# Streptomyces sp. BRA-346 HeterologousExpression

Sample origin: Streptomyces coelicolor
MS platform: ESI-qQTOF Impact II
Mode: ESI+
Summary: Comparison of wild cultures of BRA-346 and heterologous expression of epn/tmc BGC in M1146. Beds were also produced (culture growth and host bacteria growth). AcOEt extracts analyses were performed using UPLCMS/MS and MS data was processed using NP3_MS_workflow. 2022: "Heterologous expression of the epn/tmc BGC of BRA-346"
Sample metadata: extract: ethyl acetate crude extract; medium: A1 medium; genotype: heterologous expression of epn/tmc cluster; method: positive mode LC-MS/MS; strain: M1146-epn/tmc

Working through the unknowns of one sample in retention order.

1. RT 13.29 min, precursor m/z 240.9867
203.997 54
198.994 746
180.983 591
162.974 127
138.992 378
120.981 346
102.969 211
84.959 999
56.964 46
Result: Reads as inorganic or metal-containing ion.

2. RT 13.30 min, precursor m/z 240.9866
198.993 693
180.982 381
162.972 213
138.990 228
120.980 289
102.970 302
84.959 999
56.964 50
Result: Reads as inorganic or metal-containing ion.

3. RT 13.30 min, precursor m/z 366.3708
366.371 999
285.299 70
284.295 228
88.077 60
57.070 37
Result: Likely N-cyclohexyloctadecanamide, CCCCCCCCCCCCCCCCCC(=O)NC1CCCCC1 or a close isomer (C24H47NO, [M+H]+).
Ranked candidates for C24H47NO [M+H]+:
- N-cyclohexyloctadecanamide, CCCCCCCCCCCCCCCCCC(=O)NC1CCCCC1 (0.77)
- other (0.23)
Peaks:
- 57.070: C4H9+
- 88.077: C4H10NO+
- 284.295: C18H38NO+ loss of C6H10
- 366.371: C24H48NO+ precursor

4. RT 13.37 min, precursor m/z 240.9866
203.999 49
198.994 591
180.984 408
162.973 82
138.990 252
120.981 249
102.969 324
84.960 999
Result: Reads as inorganic or metal-containing ion.

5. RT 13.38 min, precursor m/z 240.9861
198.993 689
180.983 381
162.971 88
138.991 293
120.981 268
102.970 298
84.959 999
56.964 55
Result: Reads as inorganic or metal-containing ion.

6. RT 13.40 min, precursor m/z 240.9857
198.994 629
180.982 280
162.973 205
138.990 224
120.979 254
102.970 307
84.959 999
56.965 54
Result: Reads as inorganic or metal-containing ion.

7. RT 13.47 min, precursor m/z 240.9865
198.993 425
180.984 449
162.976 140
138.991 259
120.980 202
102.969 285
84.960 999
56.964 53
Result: Reads as inorganic or metal-containing ion.

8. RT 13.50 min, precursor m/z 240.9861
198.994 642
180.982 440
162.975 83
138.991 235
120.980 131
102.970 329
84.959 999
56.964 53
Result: Reads as inorganic or metal-containing ion.

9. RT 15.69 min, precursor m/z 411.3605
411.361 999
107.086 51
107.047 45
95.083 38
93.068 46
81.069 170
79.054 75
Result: Ion C29H47O+, likely [M+H]+ of C29H46O; structure open.
Ranked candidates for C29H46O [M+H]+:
- Stigmasta-3,5-dien-7-one, CCC(CCC(C)C1CCC2C3C(=O)C=C4C=CCCC4(C)C3CCC12C)C(C)C (0.46)
- Stigmasta-4,6-dien-3-one, CCC(CCC(C)C1CCC2C3C=CC4=CC(=O)CCC4(C)C3CCC12C)C(C)C (0.14)
- CCC(CCC(C)C1CCC2C3CC(=O)C4=CC=CCC4(C)C3CCC12C)C(C)C (0.04)
- other (0.36)
Peaks:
- 79.054: C6H7+
- 81.069: C6H9+
- 107.047: C7H7O+
- 107.086: C8H11+
- 411.361: C29H47O+ precursor

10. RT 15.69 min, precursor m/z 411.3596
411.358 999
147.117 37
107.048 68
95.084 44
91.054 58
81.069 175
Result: Best ion formula, uncertain: C29H47O+.
Ranked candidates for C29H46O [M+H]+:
- Stigmasta-3,5-dien-7-one, CCC(CCC(C)C1CCC2C3C(=O)C=C4C=CCCC4(C)C3CCC12C)C(C)C (0.10)
- Calysterol, CC(C)C1=C(CC(C)C2CCC3C4CC=C5CC(O)CCC5(C)C4CCC23C)C1C (0.09)
- other (0.81)
Peaks:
- 81.069: C6H9+
- 91.054: C7H7+
- 107.048: C7H7O+
- 147.117: C11H15+
- 411.358: C29H47O+ precursor

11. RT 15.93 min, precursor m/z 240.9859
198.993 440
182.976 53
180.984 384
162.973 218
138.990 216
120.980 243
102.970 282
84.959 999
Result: Reads as inorganic or metal-containing ion.

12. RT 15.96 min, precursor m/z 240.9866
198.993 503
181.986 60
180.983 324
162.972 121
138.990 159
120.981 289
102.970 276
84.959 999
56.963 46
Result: Reads as inorganic or metal-containing ion.

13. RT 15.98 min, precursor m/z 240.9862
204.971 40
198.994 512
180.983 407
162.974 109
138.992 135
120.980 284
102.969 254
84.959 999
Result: Reads as inorganic or metal-containing ion.

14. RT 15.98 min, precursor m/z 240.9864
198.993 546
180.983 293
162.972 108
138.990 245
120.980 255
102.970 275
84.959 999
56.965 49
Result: Reads as inorganic or metal-containing ion.

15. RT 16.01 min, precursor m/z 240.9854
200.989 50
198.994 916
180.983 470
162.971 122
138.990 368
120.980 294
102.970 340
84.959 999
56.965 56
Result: Reads as inorganic or metal-containing ion.

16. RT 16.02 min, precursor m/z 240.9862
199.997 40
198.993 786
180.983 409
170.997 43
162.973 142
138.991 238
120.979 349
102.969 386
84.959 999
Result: Reads as inorganic or metal-containing ion.

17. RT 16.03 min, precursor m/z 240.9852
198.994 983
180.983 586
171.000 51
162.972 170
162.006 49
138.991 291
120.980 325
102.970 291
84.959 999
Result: Reads as inorganic or metal-containing ion.

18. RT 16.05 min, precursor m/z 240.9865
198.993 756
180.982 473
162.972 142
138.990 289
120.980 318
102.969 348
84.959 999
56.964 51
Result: Reads as inorganic or metal-containing ion.

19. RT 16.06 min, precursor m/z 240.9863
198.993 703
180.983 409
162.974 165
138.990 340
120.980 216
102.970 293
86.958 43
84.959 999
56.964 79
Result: Reads as inorganic or metal-containing ion.

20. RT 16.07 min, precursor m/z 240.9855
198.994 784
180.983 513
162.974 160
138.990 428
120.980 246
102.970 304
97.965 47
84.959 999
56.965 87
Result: Reads as inorganic or metal-containing ion.

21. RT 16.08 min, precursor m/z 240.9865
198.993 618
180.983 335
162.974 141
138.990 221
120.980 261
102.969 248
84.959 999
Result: Reads as inorganic or metal-containing ion.

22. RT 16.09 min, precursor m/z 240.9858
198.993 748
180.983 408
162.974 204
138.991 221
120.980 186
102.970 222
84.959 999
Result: Reads as inorganic or metal-containing ion.
